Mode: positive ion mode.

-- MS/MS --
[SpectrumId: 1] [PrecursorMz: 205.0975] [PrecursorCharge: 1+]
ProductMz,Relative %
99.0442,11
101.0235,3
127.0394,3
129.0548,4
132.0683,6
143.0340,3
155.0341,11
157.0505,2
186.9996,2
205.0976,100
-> Low-mass fragments fit 99.0442 C5H7O2+. No formula scored well. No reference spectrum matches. Retention 2.0 min.

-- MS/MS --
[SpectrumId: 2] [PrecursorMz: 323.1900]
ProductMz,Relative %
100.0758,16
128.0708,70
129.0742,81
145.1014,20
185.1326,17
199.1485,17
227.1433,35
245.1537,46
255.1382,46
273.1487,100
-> Low-mass fragments fit 145.1014 C11H13+, 100.0758 C5H10NO+. No formula scored well. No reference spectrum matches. Retention 1.5 min.

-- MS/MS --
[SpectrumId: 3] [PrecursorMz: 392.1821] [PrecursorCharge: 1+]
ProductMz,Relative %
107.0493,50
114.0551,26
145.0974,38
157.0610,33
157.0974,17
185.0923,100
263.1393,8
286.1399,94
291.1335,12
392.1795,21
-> Formula candidates: C19H26N3O6+, score 0.83. If right, neutral C19H25N3O6, [M+H]+. If C19H26N3O6+: assigned ions: 291.1335 C15H19N2O4+, 286.1399 C12H20N3O5+, 263.1393 C14H19N2O3+, 185.0923 C8H13N2O3+, 157.0974 C7H13N2O2+, 157.0610 C6H9N2O3+, 145.0974 C6H13N2O2+, 114.0551 C5H8NO2+, 107.0493 C7H7O+. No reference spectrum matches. Retention 1.4 min.

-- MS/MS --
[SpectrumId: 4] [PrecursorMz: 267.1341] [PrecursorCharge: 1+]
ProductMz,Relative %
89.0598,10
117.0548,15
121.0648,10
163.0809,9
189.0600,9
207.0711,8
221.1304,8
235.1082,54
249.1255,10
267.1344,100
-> Ion C13H19N2O4+, likely [M+H]+ of C13H18N2O4; structure open. Retention 2.1 min.
Fragment ions: 267.1344 C13H19N2O4+ (precursor); 235.1082 C12H15N2O3+ (CH4O lost); 121.0648 C8H9O+ (C5H10N2O3 lost); 117.0548 C5H9O3+ (C8H10N2O lost); 89.0598 C4H9O2+ (C9H10N2O2 lost)

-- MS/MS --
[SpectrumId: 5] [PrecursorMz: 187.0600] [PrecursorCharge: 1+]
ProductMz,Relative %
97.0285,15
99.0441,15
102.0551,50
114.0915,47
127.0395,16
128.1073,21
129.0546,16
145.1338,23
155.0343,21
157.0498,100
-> Losses from the precursor: CH2O to 157.0498, CH4O to 155.0343, C2H4O2 to 127.0395. Low-mass fragments fit 157.0498 C7H9O4+, 155.0343 C7H7O4+, 129.0546 C6H9O3+, 127.0395 C6H7O3+, 99.0441 C5H7O2+, 97.0285 C5H5O2+. No formula scored well. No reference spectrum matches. Retention 2.1 min.

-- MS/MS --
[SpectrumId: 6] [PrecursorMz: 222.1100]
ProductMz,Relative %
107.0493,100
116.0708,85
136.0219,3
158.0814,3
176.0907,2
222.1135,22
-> Ion C12H16NO3+, likely [M+H]+ of C12H15NO3; structure open. Retention 1.0 min.
Fragment ions: 222.1135 C12H16NO3+ (precursor); 116.0708 C5H10NO2+ (C7H6O lost); 107.0493 C7H7O+ (C5H9NO2 lost)

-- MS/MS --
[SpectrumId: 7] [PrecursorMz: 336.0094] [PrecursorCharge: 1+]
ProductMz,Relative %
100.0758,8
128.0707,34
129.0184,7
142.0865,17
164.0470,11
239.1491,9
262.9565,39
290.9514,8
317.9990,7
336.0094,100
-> Losses from the precursor: H2O to 317.9990, C2H7N to 290.9514. Formula candidates: C8H12NNaO10P+, score 0.82; C9H12ClNNaO9+, score 0.14. If right, neutral C8H12NO10P, [M+Na]+. If C8H12NNaO10P+: peaks explained: 317.9990 C8H10NNaO9P+, 290.9514 C6H5NaO10P+, 262.9565 C5H5NaO9P+, 164.0470 C5H11NO3P+, 129.0184 C5H5O4+, 128.0707 C6H10NO2+, 100.0758 C5H10NO+. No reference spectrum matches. Retention 1.9 min.

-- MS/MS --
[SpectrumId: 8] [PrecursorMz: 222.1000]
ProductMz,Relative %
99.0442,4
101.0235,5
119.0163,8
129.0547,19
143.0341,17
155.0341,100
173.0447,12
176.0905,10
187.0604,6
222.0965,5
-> Ion formula probably C8H16NO6+. Retention 1.8 min.
Fragment ions: 222.0965 C8H16NO6+ (precursor); 187.0604 C8H11O5+ (H2O + NH3 lost); 173.0447 C7H9O5+ (CH7NO lost); 155.0341 C7H7O4+ (CH9NO2 lost); 143.0341 C6H7O4+ (C2H9NO2 lost); 129.0547 C6H9O3+ (C2H7NO3 lost); 101.0235 C4H5O3+ (C4H11NO3 lost); 99.0442 C5H7O2+ (C3H9NO4 lost)

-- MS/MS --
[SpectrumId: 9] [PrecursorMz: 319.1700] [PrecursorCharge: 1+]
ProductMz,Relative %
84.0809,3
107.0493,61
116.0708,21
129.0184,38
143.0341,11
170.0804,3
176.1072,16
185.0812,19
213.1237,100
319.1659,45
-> Low-mass fragments fit 143.0341 C6H7O4+, 129.0184 C5H5O4+, 116.0708 C5H10NO2+, 107.0493 C7H7O+. No formula scored well. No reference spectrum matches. Retention 2.0 min.

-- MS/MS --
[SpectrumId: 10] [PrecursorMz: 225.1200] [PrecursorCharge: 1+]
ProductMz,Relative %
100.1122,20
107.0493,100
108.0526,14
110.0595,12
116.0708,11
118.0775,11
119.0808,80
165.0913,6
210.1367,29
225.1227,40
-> Low-mass fragments fit 116.0708 C5H10NO2+, 100.1122 C6H14N+. No formula scored well. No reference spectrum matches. Retention 1.2 min.

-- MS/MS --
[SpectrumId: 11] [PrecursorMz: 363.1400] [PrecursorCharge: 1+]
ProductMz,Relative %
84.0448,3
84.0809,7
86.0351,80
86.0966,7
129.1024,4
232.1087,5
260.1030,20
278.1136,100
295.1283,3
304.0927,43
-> Low-mass fragments fit 86.0966 C5H12N+, 84.0809 C5H10N+. No formula scored well. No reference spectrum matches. Retention 2.1 min.

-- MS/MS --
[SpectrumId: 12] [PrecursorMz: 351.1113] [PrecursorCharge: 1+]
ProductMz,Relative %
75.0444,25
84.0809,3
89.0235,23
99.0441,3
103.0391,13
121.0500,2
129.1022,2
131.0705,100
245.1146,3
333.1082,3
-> Low-mass fragments fit 131.0705 C6H11O3+, 103.0391 C4H7O3+, 89.0235 C3H5O3+, 75.0444 C3H7O2+. Formula candidates: C17H20ClN2O4+, score 0.13. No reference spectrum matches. Retention 1.3 min.

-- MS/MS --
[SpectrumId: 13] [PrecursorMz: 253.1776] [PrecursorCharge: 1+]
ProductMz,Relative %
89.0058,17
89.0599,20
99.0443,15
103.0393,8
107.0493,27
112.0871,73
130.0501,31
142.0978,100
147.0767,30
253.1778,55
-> Low-mass fragments fit 142.0978 C6H12N3O+, 112.0871 C5H10N3+, 103.0393 C4H7O3+, 89.0599 C4H9O2+. No formula scored well. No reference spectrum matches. Retention 1.0 min.

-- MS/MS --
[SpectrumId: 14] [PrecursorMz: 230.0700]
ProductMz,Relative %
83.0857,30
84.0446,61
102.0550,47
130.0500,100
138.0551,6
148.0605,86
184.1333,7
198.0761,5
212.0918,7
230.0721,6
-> Low-mass fragments fit 138.0551 C7H8NO2+, 102.0550 C4H8NO2+, 84.0446 C4H6NO+, 83.0857 C6H11+. Formula candidates: C6H16NO6S+, score 0.08. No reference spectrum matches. Retention 1.8 min.

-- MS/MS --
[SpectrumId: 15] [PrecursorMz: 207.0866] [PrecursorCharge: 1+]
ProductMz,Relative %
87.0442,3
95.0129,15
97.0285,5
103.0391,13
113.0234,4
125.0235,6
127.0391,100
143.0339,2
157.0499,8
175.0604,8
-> Ion C8H15O6+, likely [M+H]+ of C8H14O6; structure open. Retention 1.7 min.
Fragment ions: 175.0604 C7H11O5+ (CH4O lost); 157.0499 C7H9O4+ (CH6O2 lost); 127.0391 C6H7O3+ (C2H8O3 lost); 125.0235 C6H5O3+ (C2H10O3 lost); 103.0391 C4H7O3+ (C4H8O3 lost); 97.0285 C5H5O2+ (C3H10O4 lost); 95.0129 C5H3O2+ (C3H12O4 lost)

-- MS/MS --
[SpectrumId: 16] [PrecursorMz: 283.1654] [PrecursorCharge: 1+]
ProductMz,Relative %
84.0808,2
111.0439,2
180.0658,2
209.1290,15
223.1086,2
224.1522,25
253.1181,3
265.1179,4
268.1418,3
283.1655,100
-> Ion formula probably C14H23N2O4+. Retention 1.6 min.
Fragment ions: 283.1655 C14H23N2O4+ (precursor); 268.1418 C13H20N2O4+•; 253.1181 C12H17N2O4+ (C2H6 lost); 224.1522 C12H20N2O2+•; 223.1086 C11H15N2O3+ (C3H8O lost); 209.1290 C11H17N2O2+ (C3H6O2 lost); 180.0658 C9H10NO3+ (C5H13NO lost); 111.0439 C6H7O2+ (C8H16N2O2 lost); 84.0808 C5H10N+ (C9H13NO4 lost)

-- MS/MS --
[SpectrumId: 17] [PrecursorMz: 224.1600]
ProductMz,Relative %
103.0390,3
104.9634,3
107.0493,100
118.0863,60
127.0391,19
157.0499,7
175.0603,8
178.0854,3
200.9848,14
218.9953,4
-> Low-mass fragments fit 118.0863 C5H12NO2+. No formula scored well. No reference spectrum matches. Retention 1.4 min.

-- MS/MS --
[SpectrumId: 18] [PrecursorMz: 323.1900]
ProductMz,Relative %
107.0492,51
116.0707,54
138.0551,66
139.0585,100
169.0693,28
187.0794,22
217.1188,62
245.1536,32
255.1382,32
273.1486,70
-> Low-mass fragments fit 116.0707 C5H10NO2+, 107.0492 C7H7O+. No formula scored well. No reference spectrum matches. Retention 2.0 min.

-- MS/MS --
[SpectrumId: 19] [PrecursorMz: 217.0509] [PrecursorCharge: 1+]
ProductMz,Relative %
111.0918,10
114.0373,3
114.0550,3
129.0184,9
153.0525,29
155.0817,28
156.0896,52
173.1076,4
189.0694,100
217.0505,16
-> The ion is C7H14NaO4S+. Another ion of the same compound would help confirm this. Much of the strong signal is not assigned to this ion. Retention 1.9 min.

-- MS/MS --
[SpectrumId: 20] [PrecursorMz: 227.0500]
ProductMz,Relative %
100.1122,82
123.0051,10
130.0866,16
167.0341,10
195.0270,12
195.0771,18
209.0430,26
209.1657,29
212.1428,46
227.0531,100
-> No formula scored well. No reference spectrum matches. Retention 2.0 min.

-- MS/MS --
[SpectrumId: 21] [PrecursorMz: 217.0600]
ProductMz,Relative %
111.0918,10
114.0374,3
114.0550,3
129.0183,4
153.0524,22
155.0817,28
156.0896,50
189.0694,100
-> Low-mass fragments fit 155.0817 C7H11N2O2+. No formula scored well. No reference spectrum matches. Retention 2.0 min.

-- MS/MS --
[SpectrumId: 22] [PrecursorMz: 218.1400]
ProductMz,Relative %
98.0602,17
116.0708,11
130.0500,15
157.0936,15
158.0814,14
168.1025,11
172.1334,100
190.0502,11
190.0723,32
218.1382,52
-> Losses from the precursor: CH2O2 to 172.1334. Low-mass fragments fit 172.1334 C9H18NO2+, 158.0814 C7H12NO3+, 130.0500 C5H8NO3+, 116.0708 C5H10NO2+, 98.0602 C5H8NO+. No formula scored well. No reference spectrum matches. Retention 2.0 min.

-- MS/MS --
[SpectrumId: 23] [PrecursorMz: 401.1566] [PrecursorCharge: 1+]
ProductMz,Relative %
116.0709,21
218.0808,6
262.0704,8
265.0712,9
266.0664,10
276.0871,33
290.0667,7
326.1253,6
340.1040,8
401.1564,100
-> Losses from the precursor: C2H5NO2 to 326.1253. Low-mass fragments fit 116.0709 C5H10NO2+. No formula scored well. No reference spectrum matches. Retention 1.0 min.

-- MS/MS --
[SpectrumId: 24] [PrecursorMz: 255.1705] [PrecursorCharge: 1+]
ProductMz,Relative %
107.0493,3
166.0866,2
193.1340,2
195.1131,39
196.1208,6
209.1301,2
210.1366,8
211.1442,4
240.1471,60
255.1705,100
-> Ion formula probably C13H23N2O3+. Retention 1.7 min.
Fragment ions: 255.1705 C13H23N2O3+ (precursor); 240.1471 C12H20N2O3+•; 211.1442 C11H19N2O2+ (C2H4O lost); 210.1366 C11H18N2O2+•; 196.1208 C10H16N2O2+•; 195.1131 C10H15N2O2+ (C3H8O lost); 107.0493 C7H7O+ (C6H16N2O2 lost)

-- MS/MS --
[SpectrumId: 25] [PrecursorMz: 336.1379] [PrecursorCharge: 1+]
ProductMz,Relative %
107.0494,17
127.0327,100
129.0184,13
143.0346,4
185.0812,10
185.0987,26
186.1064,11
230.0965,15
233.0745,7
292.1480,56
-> Ion formula probably C16H22N3O3S+. Retention 1.1 min.
Fragment ions: 292.1480 C15H22N3OS+ (CO2 lost); 233.0745 C12H13N2OS+ (C4H9NO2 lost); 230.0965 C9H16N3O2S+ (C7H6O lost); 186.1064 C8H16N3S+ (C8H6O3 lost); 127.0327 C5H7N2S+; 107.0494 C7H7O+
Chance of each structure for C16H21N3O3S [M+H]+: C[N+](C)(C)C(Cc1cnc(SCc2ccc(O)cc2)[nH]1)C(=O)[O-] (in silico) (0.15); something else (0.85)

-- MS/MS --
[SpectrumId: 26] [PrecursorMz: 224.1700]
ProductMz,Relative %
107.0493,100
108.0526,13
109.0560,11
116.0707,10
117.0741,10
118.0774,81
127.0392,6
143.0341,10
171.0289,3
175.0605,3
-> No formula scored well. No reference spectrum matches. Retention 1.2 min.

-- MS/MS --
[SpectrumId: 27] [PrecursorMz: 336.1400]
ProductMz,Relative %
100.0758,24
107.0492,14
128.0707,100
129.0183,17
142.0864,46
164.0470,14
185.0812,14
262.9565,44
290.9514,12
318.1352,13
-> Low-mass fragments fit 142.0864 C7H12NO2+, 128.0707 C6H10NO2+, 107.0492 C7H7O+, 100.0758 C5H10NO+. No formula scored well. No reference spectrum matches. Retention 2.0 min.

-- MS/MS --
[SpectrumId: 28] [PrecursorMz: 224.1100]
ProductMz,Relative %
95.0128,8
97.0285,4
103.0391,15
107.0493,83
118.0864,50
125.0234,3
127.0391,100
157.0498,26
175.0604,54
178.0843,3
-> Low-mass fragments fit 107.0493 C7H7O+. No formula scored well. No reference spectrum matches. Retention 1.6 min.

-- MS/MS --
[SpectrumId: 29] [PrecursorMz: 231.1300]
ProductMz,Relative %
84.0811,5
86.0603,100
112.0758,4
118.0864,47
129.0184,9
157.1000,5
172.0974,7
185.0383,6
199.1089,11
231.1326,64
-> Low-mass fragments fit 118.0864 C5H12NO2+. No formula scored well. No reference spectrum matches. Retention 1.0 min.

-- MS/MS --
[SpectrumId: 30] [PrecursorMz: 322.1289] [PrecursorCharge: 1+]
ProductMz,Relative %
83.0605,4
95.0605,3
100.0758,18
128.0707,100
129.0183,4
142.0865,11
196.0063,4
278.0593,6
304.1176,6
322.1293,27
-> Ion formula probably C16H20NO6+. Retention 1.5 min.
Fragment ions: 322.1293 C16H20NO6+ (precursor); 304.1176 C16H18NO5+ (H2O lost); 142.0865 C7H12NO2+ (C9H8O4 lost); 128.0707 C6H10NO2+ (C10H10O4 lost); 100.0758 C5H10NO+

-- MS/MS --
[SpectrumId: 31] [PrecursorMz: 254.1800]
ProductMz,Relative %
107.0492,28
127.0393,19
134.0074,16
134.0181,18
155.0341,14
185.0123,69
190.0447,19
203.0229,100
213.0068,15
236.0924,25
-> No formula scored well. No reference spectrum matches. Retention 1.4 min.

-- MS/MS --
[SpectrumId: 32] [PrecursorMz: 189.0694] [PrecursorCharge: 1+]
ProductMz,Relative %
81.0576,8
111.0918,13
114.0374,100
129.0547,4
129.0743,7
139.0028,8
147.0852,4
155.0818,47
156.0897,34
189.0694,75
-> Ion formula probably C7H13N2O2S+. Retention 1.5 min.
Fragment ions: 189.0694 C7H13N2O2S+ (precursor); 155.0818 C7H11N2O2+ (H2S lost); 114.0374 C5H8NS+ (C2H5NO2 lost); 111.0918 C6H11N2+ (CH2O2S lost)

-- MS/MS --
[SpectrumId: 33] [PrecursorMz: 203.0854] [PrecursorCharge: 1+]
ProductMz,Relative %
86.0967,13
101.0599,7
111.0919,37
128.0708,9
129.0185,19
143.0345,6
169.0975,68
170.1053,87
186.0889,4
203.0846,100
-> Ion formula probably C8H15N2O2S+. Retention 1.2 min.
Fragment ions: 203.0846 C8H15N2O2S+ (precursor); 169.0975 C8H13N2O2+ (H2S lost); 128.0708 C6H10NO2+ (C2H5NS lost); 111.0919 C6H11N2+ (C2H4O2S lost); 101.0599 C5H9O2+ (C3H6N2S lost); 86.0967 C5H12N+ (C3H3NO2S lost)

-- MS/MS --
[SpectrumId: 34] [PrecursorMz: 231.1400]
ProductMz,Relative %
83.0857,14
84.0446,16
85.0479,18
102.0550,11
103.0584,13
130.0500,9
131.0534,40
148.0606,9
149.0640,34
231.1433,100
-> Low-mass fragments fit 83.0857 C6H11+. No formula scored well. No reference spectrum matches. Retention 1.7 min.

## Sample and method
Source given for the study: environmental samples
MS platform: Q Exactive
Sample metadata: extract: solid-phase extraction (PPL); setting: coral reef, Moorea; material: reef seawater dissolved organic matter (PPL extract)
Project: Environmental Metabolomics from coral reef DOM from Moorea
